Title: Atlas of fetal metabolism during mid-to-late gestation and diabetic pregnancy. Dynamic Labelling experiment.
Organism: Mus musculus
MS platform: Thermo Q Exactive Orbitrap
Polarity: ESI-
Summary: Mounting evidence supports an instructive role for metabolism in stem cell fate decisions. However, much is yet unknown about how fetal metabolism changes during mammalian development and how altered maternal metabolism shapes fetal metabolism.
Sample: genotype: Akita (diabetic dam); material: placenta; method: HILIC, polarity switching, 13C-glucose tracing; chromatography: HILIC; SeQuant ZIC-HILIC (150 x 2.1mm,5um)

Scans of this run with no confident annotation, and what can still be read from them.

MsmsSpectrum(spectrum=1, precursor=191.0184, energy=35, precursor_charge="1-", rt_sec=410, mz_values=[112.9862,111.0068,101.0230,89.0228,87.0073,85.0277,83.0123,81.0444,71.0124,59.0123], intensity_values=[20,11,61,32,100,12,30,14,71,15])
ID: Ion formula C6H7O7-; adduct and structure open. Some main peaks are unassigned, so the spectrum may be mixed.

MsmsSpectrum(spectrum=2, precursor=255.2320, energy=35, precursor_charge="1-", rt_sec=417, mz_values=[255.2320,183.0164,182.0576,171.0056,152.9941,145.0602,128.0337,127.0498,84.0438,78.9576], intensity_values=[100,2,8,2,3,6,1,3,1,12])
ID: C16H31O2-; most likely C16H32O2 as [M-H]-. No structure assigned.

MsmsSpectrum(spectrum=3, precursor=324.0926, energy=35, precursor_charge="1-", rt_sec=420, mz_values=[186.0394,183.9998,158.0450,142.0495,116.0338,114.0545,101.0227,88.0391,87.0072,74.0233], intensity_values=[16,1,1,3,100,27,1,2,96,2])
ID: [M-H]- of C11H19NO10; best candidate, uncertain: N-Glycolylneuraminic acid, O=C(CO)NC1C(O)CC(O)(C(=O)O)OC1C(O)C(O)CO.

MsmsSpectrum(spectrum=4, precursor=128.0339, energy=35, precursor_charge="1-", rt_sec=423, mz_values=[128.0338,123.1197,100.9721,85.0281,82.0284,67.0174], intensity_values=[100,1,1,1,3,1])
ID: Mass differences fit HNCO to 85.0281, CH2O2 to 82.0284. Formula: undetermined. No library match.

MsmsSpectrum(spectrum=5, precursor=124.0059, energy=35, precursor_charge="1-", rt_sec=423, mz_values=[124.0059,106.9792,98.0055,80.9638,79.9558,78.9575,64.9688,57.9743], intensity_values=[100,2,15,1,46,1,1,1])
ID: Likely inorganic or metal-containing ion. Estimated probability 0.80.

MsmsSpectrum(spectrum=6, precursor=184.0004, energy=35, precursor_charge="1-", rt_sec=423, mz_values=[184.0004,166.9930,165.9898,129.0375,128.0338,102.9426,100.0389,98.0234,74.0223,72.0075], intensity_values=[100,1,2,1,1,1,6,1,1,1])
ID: Ion formula probably C5H2N3O5-. The call may need more than this one scan.

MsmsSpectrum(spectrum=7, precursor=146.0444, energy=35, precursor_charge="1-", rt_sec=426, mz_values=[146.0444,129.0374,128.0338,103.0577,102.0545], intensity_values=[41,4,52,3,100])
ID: Ion formula probably C5H8NO4-. Another ion of the same compound would help confirm this.

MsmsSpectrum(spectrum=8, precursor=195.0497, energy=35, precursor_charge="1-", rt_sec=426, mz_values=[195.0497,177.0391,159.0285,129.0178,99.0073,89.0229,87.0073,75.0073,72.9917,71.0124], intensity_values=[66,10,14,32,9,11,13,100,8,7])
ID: Ion formula C6H11O7-; adduct and structure open. This scan alone may not settle the call.
